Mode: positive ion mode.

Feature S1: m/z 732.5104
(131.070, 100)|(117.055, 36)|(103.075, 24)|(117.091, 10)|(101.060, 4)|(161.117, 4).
Low-mass fragments fit 131.070 C6H11O3+, 117.091 C6H13O2+, 117.055 C5H9O3+, 103.075 C5H11O2+. Candidate ion formulas, none certain: C35H74NO14+ 0.32; C39H76NO7P2+ 0.18. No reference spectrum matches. It comes off at 572 s.

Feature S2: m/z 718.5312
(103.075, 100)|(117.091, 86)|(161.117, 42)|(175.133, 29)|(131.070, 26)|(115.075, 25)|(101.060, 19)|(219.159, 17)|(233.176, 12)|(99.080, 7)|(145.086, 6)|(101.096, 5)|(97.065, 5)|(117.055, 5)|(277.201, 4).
C35H76NO13+; most likely C35H72O13 as [M+NH4]+. No structure assigned. It comes off at 573 s.
Annotated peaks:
  277.201 C14H29O5+
  233.176 C12H25O4+
  219.159 C11H23O4+
  175.133 C9H19O3+
  161.117 C8H17O3+
  145.086 C7H13O3+
  131.070 C6H11O3+
  117.091 C6H13O2+
  117.055 C5H9O3+
  115.075 C6H11O2+
  103.075 C5H11O2+
  101.096 C6H13O+
  101.060 C5H9O2+
  99.080 C6H11O+
  97.065 C6H9O+
Structure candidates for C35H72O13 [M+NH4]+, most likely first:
  0.13 CC(O)COC(C)COC(C)COC(C)COC(C)COC(C)COC(C)COC(C)COC(C)COC(C)COC(C)COCCO (in silico)
  0.05 CC(CO)OCC(C)OCC(C)OCC(C)OCC(C)OCC(C)OCC(C)OCC(C)OCC(C)OCC(C)OCC(C)OCCO (in silico)
  0.82 not listed

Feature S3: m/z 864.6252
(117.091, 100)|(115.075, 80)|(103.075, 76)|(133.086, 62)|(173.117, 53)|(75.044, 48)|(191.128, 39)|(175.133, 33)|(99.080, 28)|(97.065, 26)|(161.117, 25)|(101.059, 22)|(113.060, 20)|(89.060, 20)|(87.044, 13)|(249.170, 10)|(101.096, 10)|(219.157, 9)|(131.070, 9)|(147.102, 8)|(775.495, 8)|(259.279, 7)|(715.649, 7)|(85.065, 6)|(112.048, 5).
C42H90NO16+; most likely C42H86O16 as [M+NH4]+. No structure assigned. It comes off at 579 s.
Annotated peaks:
  249.170 C12H25O5+
  191.128 C9H19O4+
  175.133 C9H19O3+
  173.117 C9H17O3+
  161.117 C8H17O3+
  147.102 C7H15O3+
  133.086 C6H13O3+
  131.070 C6H11O3+
  117.091 C6H13O2+
  115.075 C6H11O2+
  113.060 C6H9O2+
  103.075 C5H11O2+
  101.096 C6H13O+
  101.059 C5H9O2+
  99.080 C6H11O+
  97.065 C6H9O+
  89.060 C4H9O2+
  87.044 C4H7O2+
  85.065 C5H9O+
  75.044 C3H7O2+

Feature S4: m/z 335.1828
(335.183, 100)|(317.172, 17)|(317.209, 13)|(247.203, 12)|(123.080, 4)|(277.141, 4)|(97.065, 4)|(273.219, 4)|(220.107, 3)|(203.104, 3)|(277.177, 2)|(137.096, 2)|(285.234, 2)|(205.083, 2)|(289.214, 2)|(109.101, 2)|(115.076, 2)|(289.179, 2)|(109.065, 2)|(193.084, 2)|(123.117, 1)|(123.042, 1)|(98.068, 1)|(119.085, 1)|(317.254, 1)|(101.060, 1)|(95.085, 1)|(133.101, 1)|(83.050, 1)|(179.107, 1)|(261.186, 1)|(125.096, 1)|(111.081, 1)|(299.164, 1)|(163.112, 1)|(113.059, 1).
C17H28NaO5+; most likely C17H28O5 as [M+Na]+. No structure assigned. It comes off at 583 s.
Annotated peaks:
  335.183 C17H28NaO5+ precursor
  317.172 C17H26NaO4+ loss of H2O
  277.177 C15H26NaO3+ loss of C2H2O2
  277.141 C14H22NaO4+ loss of C3H6O
  261.186 C17H25O2+ loss of H3NaO3
  247.203 C15H28NaO+ loss of C2O4
  205.083 C10H14NaO3+ loss of C7H14O2
  203.104 C11H16NaO2+ loss of C6H12O3
  193.084 C9H14NaO3+ loss of C8H14O2
  179.107 C11H15O2+ loss of C6H13NaO3
  163.112 C11H15O+ loss of C6H13NaO4
  137.096 C9H13O+ loss of C8H15NaO4
  133.101 C10H13+
  125.096 C8H13O+
  123.117 C9H15+
  123.080 C8H11O+
  123.042 C5H8NaO2+
  119.085 C9H11+
  115.076 C6H11O2+
  113.059 C6H9O2+
  111.081 C7H11O+
  109.101 C8H13+
  109.065 C7H9O+
  101.060 C5H9O2+
  97.065 C6H9O+
  95.085 C7H11+
  83.050 C5H7O+

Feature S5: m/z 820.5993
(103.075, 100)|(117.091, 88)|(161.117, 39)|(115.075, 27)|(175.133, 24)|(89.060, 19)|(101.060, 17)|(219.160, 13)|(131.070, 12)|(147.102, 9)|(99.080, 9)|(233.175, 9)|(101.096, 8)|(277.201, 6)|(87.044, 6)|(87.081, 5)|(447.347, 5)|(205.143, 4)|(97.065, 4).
Best ion formula, uncertain: C40H86NO15+. It comes off at 585 s.
Annotated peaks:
  447.347 C28H47O4+
  277.201 C14H29O5+
  233.175 C12H25O4+
  219.160 C11H23O4+
  205.143 C10H21O4+
  175.133 C9H19O3+
  161.117 C8H17O3+
  147.102 C7H15O3+
  131.070 C6H11O3+
  117.091 C6H13O2+
  115.075 C6H11O2+
  103.075 C5H11O2+
  101.096 C6H13O+
  101.060 C5H9O2+
  99.080 C6H11O+
  97.065 C6H9O+
  89.060 C4H9O2+
  87.081 C5H11O+
  87.044 C4H7O2+
Structure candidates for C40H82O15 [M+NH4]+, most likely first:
  0.10 CC(CO)OCC(C)OCC(C)OCC(C)OCC(C)OCC(C)OCC(C)OCC(C)OCC(C)OCC(C)OCC(C)OCC(C)OCCOCCO (in silico)
  0.90 not listed

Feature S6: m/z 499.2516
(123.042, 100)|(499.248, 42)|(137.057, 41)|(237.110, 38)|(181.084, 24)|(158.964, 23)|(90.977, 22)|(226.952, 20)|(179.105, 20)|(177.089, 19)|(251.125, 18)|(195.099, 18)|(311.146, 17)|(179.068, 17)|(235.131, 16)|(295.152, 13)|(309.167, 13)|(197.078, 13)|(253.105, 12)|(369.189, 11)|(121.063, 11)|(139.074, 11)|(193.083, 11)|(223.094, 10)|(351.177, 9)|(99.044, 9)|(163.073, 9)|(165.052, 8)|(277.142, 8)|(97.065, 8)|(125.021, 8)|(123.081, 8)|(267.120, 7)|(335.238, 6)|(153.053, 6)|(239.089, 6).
Best ion formula, uncertain: C23H40NaO10+. It comes off at 587 s.
Annotated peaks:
  499.248 C23H40NaO10+ precursor
  369.189 C17H30NaO7+ loss of C6H10O3
  351.177 C17H28NaO6+ loss of C6H12O4
  311.146 C14H24NaO6+ loss of C9H16O4
  309.167 C15H26NaO5+ loss of C8H14O5
  295.152 C14H24NaO5+
  277.142 C14H22NaO4+
  267.120 C12H20NaO5+
  253.105 C11H18NaO5+
  251.125 C12H20NaO4+
  239.089 C10H16NaO5+
  237.110 C11H18NaO4+
  235.131 C12H20NaO3+
  223.094 C10H16NaO4+
  197.078 C8H14NaO4+
  195.099 C9H16NaO3+
  193.083 C9H14NaO3+
  181.084 C8H14NaO3+
  179.105 C9H16NaO2+
  179.068 C8H12NaO3+
  177.089 C9H14NaO2+
  165.052 C7H10NaO3+
  163.073 C8H12NaO2+
  153.053 C6H10NaO3+
  139.074 C6H12NaO2+
  137.057 C6H10NaO2+
  125.021 C4H6NaO3+
  123.081 C8H11O+
  123.042 C5H8NaO2+
  121.063 C6H10NaO+
  99.044 C5H7O2+
  97.065 C6H9O+

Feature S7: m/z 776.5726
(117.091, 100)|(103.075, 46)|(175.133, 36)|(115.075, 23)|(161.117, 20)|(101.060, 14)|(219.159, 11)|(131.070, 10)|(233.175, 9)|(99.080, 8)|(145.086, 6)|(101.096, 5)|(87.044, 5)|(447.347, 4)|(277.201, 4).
C38H82NO14+; most likely C38H78O14 as [M+NH4]+. No structure assigned. It comes off at 588 s.
Annotated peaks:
  277.201 C14H29O5+
  233.175 C12H25O4+
  219.159 C11H23O4+
  175.133 C9H19O3+
  161.117 C8H17O3+
  145.086 C7H13O3+
  131.070 C6H11O3+
  117.091 C6H13O2+
  115.075 C6H11O2+
  103.075 C5H11O2+
  101.096 C6H13O+
  101.060 C5H9O2+
  99.080 C6H11O+
  87.044 C4H7O2+
Structure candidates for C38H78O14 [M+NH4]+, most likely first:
  0.13 CCOCC(O)COC(C)COC(C)COC(C)COC(C)COC(C)COC(C)COC(C)COC(C)COC(C)COC(C)COC(C)CO
  0.08 CC(O)COC(C)COC(C)COC(C)COC(C)COC(C)COC(C)COC(C)COC(C)COC(C)COC(C)COC(C)COCCO (in silico)
  0.06 CC(CO)OCC(C)OCC(C)OCC(C)OCC(C)OCC(C)OCC(C)OCC(C)OCC(C)OCC(C)OCC(C)OCC(C)OCCO (in silico)
  0.73 not listed

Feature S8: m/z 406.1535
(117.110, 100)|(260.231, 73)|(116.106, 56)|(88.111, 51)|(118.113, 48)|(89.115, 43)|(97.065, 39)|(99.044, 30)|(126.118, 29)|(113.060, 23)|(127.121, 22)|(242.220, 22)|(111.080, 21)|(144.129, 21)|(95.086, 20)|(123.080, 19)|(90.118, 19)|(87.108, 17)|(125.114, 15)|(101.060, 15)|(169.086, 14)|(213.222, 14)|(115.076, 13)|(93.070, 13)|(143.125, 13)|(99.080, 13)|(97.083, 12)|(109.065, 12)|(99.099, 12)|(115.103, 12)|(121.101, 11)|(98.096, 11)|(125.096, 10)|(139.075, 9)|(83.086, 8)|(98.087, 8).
Low-mass fragments fit 125.096 C8H13O+, 123.080 C8H11O+, 121.101 C9H13+, 115.076 C6H11O2+, 113.060 C6H9O2+, 111.080 C7H11O+, 109.065 C7H9O+, 101.060 C5H9O2+, 99.080 C6H11O+, 99.044 C5H7O2+, 97.065 C6H9O+, 95.086 C7H11+, 93.070 C7H9+, 83.086 C6H11+. Formula: undetermined. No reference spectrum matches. It comes off at 595 s.

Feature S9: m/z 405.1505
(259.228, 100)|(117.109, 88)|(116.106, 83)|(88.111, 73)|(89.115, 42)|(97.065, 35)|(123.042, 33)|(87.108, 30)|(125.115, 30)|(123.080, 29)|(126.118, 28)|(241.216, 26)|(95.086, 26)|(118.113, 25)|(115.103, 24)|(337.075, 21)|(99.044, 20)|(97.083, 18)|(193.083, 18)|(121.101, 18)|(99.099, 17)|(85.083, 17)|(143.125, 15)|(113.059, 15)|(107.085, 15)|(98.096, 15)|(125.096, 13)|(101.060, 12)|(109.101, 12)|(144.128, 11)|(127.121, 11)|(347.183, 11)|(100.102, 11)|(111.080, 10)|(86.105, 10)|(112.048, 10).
Low-mass fragments fit 125.096 C8H13O+, 123.080 C8H11O+, 121.101 C9H13+, 113.059 C6H9O2+, 111.080 C7H11O+, 109.101 C8H13+, 107.085 C8H11+, 101.060 C5H9O2+, 99.044 C5H7O2+, 97.065 C6H9O+, 95.086 C7H11+. Formula: undetermined. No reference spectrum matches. It comes off at 595 s.

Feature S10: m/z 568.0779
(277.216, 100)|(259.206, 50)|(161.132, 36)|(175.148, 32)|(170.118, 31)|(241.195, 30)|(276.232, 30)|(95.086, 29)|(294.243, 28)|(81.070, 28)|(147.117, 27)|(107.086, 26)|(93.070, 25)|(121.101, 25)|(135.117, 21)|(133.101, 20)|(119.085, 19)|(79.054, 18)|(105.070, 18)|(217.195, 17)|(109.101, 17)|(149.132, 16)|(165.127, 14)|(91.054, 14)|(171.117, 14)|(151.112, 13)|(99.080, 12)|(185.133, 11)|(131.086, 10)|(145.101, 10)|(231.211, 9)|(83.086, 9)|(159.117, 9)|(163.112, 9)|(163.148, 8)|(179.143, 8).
Low-mass fragments fit 171.117 C13H15+, 170.118 C9H16NO2+, 165.127 C11H17O+, 163.148 C12H19+, 163.112 C11H15O+, 161.132 C12H17+, 159.117 C12H15+, 151.112 C10H15O+, 149.132 C11H17+, 147.117 C11H15+, 145.101 C11H13+, 135.117 C10H15+, 133.101 C10H13+, 131.086 C10H11+, 121.101 C9H13+, 119.085 C9H11+, 109.101 C8H13+, 107.086 C8H11+, 105.070 C8H9+, 99.080 C6H11O+, 95.086 C7H11+, 93.070 C7H9+, 91.054 C7H7+, 83.086 C6H11+, 81.070 C6H9+, 79.054 C6H7+. Formula: undetermined. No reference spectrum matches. It comes off at 596 s.

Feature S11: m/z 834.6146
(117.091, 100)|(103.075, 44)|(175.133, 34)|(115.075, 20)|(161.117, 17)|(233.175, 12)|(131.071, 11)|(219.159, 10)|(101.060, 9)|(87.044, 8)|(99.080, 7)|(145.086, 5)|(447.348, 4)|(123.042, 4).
Best ion formula, uncertain: C41H88NO15+. It comes off at 602 s.
Annotated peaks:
  447.348 C28H47O4+
  233.175 C12H25O4+
  219.159 C11H23O4+
  175.133 C9H19O3+
  161.117 C8H17O3+
  145.086 C7H13O3+
  131.071 C6H11O3+
  117.091 C6H13O2+
  115.075 C6H11O2+
  103.075 C5H11O2+
  101.060 C5H9O2+
  99.080 C6H11O+
  87.044 C4H7O2+
Structure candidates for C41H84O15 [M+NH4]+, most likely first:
  0.09 CCOCC(O)COC(C)COC(C)COC(C)COC(C)COC(C)COC(C)COC(C)COC(C)COC(C)COC(C)COC(C)COC(C)CO
  0.09 CC(O)COC(C)COC(C)COC(C)COC(C)COC(C)COC(C)COC(C)COC(C)COC(C)COC(C)COC(C)COC(C)COCCO (in silico)
  0.82 not listed

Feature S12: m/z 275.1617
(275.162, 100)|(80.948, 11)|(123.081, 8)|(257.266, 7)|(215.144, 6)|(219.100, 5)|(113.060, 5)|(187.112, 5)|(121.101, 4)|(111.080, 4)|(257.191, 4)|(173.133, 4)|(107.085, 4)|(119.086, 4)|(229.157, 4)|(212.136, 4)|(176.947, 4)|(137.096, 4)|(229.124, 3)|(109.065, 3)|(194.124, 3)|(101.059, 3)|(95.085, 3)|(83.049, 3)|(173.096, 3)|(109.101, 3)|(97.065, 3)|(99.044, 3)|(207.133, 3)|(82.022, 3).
C15H24NaO3+; most likely C15H24O3 as [M+Na]+. No structure assigned. This ion alone may not settle the call. It comes off at 604 s.
Annotated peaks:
  275.162 C15H24NaO3+ precursor
  229.157 C14H22NaO+ loss of CH2O2
  219.100 C11H16NaO3+ loss of C4H8
  187.112 C13H15O+ loss of C2H9NaO2
  173.133 C13H17+ loss of C2H7NaO3
  173.096 C12H13O+ loss of C3H11NaO2
  137.096 C9H13O+ loss of C6H11NaO2
  123.081 C8H11O+ loss of C7H13NaO2
  121.101 C9H13+ loss of C6H11NaO3
  119.086 C9H11+ loss of C6H13NaO3
  113.060 C6H9O2+ loss of C9H15NaO
  111.080 C7H11O+ loss of C8H13NaO2
  109.101 C8H13+ loss of C7H11NaO3
  109.065 C7H9O+ loss of C8H15NaO2
  107.085 C8H11+ loss of C7H13NaO3
  101.059 C5H9O2+ loss of C10H15NaO
  99.044 C5H7O2+ loss of C10H17NaO
  97.065 C6H9O+ loss of C9H15NaO2
  95.085 C7H11+ loss of C8H13NaO3
  83.049 C5H7O+ loss of C10H17NaO2

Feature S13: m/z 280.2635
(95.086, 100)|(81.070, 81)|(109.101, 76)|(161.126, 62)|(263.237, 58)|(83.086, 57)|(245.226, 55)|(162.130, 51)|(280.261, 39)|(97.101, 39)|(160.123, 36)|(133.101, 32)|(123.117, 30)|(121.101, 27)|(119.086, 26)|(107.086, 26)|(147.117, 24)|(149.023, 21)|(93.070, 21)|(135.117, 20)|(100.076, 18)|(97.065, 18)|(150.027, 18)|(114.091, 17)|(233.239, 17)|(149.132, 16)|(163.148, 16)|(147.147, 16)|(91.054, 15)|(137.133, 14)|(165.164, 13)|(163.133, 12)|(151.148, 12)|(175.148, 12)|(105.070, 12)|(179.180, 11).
Tentatively the lipid FA 18:2 amide (C18H33NO, [M+H]+). It comes off at 609 s.
Annotated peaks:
  280.261 C18H34NO+ precursor
  263.237 C18H31O+ loss of NH3
  245.226 C18H29+ loss of H2O + NH3
  179.180 C13H23+ loss of C5H11NO
  165.164 C12H21+ loss of C6H13NO
  163.148 C12H19+ loss of C6H15NO
  151.148 C11H19+ loss of C7H15NO
  149.132 C11H17+ loss of C7H17NO
  147.117 C11H15+ loss of C7H19NO
  137.133 C10H17+ loss of C8H17NO
  135.117 C10H15+ loss of C8H19NO
  133.101 C10H13+ loss of C8H21NO
  123.117 C9H15+ loss of C9H19NO
  121.101 C9H13+ loss of C9H21NO
  119.086 C9H11+ loss of C9H23NO
  114.091 C6H12NO+ loss of C12H22
  109.101 C8H13+ loss of C10H21NO
  107.086 C8H11+ loss of C10H23NO
  105.070 C8H9+ loss of C10H25NO
  100.076 C5H10NO+ loss of C13H24
  97.101 C7H13+ loss of C11H21NO
  97.065 C6H9O+ loss of C12H25N
  95.086 C7H11+ loss of C11H23NO
  93.070 C7H9+ loss of C11H25NO
  91.054 C7H7+ loss of C11H27NO
  83.086 C6H11+ loss of C12H23NO
  81.070 C6H9+ loss of C12H25NO

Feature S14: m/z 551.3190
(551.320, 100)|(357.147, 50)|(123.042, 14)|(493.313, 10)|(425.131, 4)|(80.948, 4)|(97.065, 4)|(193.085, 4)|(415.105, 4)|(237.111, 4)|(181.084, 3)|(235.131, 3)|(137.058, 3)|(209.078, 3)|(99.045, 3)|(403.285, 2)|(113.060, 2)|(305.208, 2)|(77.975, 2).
The ion is C28H48NaO9+. This scan alone may not settle the call. It comes off at 624 s.

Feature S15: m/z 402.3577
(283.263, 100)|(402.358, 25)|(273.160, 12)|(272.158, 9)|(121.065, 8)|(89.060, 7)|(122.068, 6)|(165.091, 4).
Best ion formula, uncertain: C23H48NO4+. It comes off at 625 s.
Annotated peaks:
  402.358 C23H48NO4+ precursor
  283.263 C18H35O2+ loss of C5H13NO2
  165.091 C10H13O2+
  121.065 C8H9O+

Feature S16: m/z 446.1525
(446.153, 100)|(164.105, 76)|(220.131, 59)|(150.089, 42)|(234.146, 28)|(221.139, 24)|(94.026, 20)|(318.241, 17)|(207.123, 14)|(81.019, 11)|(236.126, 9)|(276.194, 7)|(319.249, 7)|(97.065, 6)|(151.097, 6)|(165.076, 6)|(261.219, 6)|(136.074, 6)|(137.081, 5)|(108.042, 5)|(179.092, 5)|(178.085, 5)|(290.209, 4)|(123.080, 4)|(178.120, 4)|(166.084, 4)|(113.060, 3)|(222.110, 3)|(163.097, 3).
Low-mass fragments fit 165.076 C6H13O5+, 151.097 C6H15O4+, 137.081 C5H13O4+, 123.080 C8H11O+, 97.065 C6H9O+. Formula: undetermined. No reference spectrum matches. It comes off at 648 s.

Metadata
Source given for the study: environmental samples
Mass spectrometer: Q Exactive
Setting: dark incubation experiment
Material: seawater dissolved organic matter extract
Time: initial
Extract: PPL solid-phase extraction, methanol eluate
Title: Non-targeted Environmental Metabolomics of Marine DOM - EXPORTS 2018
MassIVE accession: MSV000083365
